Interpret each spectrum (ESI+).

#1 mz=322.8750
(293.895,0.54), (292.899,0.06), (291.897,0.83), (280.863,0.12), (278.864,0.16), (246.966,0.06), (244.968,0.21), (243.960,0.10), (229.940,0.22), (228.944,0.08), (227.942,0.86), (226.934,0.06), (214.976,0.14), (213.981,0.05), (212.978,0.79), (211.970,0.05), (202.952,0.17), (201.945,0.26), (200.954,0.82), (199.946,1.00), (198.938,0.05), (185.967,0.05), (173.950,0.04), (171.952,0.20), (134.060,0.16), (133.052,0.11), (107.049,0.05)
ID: Reads as inorganic or metal-containing ion. (p = 0.80). RT 4.1 min.

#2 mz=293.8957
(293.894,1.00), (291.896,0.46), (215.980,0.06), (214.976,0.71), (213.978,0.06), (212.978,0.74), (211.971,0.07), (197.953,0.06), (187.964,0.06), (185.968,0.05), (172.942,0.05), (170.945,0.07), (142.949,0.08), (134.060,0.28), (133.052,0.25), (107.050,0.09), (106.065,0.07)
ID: Reads as inorganic or metal-containing ion. (p = 0.80). RT 4.2 min.

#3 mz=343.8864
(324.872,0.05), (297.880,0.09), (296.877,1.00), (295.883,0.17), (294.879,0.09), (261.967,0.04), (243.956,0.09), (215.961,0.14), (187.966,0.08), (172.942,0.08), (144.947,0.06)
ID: Reads as inorganic or metal-containing ion. (p = 0.80). RT 4.2 min.

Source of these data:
Species: Aplysina (sponge)
Preparation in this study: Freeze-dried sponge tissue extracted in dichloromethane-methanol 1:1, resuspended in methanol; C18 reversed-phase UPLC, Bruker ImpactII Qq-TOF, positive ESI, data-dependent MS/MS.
Run details: method: C18 reversed phase, positive ESI, Bruker ImpactII Qq-TOF; material: frozen sponge tissue; extract: dichloromethane-methanol (1:1)
Dataset: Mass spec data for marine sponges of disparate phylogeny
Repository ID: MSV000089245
